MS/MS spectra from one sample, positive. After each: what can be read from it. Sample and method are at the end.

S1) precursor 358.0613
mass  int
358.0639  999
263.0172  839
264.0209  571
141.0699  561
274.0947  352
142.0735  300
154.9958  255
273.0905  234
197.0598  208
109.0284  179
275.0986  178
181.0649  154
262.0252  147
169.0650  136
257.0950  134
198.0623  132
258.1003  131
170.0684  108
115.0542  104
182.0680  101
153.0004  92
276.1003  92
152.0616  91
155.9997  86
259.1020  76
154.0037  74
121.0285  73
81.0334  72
Likely metal adduct ion. RT = 4.7 min

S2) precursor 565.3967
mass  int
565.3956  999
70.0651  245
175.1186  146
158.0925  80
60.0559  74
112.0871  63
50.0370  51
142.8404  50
[M+H]+ of C30H52N4O6; probably Arg-CA, CC(CCC(=O)NC(CCCNC(=N)N)C(=O)O)C1CCC2C3C(O)CC4CC(O)CCC4(C)C3CC(O)C12C or a near isomer. Class: Steroids and steroid derivatives. RT = 4.7 min.
Assigned peaks: 70.0651 = C4H8N+; 112.0871 = C5H10N3+; 158.0925 = C6H12N3O2+; 175.1186 = C6H15N4O2+; 565.3956 = precursor

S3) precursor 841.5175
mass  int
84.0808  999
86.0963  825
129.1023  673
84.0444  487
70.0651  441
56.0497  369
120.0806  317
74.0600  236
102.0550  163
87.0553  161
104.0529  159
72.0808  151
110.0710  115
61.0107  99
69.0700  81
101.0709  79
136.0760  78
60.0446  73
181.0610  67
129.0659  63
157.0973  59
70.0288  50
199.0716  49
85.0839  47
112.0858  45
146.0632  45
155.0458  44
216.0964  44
By mass alone: 157.0973 C7H13N2O2+, 136.0760 C8H10NO+, 129.1023 C6H13N2O+, 129.0659 C5H9N2O2+, 120.0806 C8H10N+, 110.0710 C5H8N3+, 102.0550 C4H8NO2+, 101.0709 C4H9N2O+, 87.0553 C3H7N2O+, 86.0963 C5H12N+, 84.0808 C5H10N+, 84.0444 C4H6NO+, 74.0600 C3H8NO+, 72.0808 C4H10N+, 70.0651 C4H8N+, 69.0700 C5H9+, 60.0446 C2H6NO+, 56.0497 C3H6N+. No formula scored well. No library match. RT = 4.7 min

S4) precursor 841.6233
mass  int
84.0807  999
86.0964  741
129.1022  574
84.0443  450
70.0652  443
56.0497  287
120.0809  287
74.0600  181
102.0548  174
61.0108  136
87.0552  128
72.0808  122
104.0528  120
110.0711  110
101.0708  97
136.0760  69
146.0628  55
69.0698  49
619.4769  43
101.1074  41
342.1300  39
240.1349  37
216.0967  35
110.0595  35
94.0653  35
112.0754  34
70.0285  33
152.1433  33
By mass alone: 136.0760 C8H10NO+, 129.1022 C6H13N2O+, 120.0809 C8H10N+, 110.0711 C5H8N3+, 102.0548 C4H8NO2+, 101.0708 C4H9N2O+, 87.0552 C3H7N2O+, 86.0964 C5H12N+, 84.0807 C5H10N+, 84.0443 C4H6NO+, 74.0600 C3H8NO+, 72.0808 C4H10N+, 70.0652 C4H8N+, 56.0497 C3H6N+. No formula scored well. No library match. RT = 4.7 min

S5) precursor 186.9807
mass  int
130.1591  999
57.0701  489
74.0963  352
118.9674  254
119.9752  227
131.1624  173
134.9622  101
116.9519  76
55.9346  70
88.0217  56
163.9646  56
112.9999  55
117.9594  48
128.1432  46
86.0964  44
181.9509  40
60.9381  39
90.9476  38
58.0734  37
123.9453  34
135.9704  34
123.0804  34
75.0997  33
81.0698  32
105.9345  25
Likely inorganic or metal-containing ion. This scan alone may not settle the call. RT = 4.7 min

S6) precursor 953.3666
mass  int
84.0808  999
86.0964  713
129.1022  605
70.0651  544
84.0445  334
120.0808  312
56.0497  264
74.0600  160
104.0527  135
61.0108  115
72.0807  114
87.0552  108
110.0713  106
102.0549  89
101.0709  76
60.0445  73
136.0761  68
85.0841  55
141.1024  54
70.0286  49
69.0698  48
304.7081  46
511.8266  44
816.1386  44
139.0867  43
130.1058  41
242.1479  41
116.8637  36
By mass alone: 141.1024 C7H13N2O+, 136.0761 C8H10NO+, 129.1022 C6H13N2O+, 120.0808 C8H10N+, 110.0713 C5H8N3+, 102.0549 C4H8NO2+, 101.0709 C4H9N2O+, 87.0552 C3H7N2O+, 86.0964 C5H12N+, 84.0808 C5H10N+, 84.0445 C4H6NO+, 74.0600 C3H8NO+, 72.0807 C4H10N+, 70.0651 C4H8N+, 60.0445 C2H6NO+, 56.0497 C3H6N+. No formula scored well. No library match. RT = 4.8 min

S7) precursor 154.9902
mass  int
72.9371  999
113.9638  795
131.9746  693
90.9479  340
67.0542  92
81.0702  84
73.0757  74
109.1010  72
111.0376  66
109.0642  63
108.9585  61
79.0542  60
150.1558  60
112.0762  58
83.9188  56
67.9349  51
Likely inorganic or metal-containing ion. RT = 4.8 min

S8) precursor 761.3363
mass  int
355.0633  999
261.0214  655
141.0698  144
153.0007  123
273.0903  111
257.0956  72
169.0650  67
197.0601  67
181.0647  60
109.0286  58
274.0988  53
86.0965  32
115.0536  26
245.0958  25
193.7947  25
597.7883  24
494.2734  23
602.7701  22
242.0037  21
By mass alone: 141.0698 C11H9+, 109.0286 C6H5O2+. No formula scored well. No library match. RT = 4.8 min

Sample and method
Organism: Mus musculus
Instrument: Q Exactive
Study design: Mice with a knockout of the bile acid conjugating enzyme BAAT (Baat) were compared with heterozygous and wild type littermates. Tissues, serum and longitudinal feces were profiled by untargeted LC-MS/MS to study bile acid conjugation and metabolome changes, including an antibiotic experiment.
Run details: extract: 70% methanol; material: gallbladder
Data set: BAAT knockout mouse metabolome
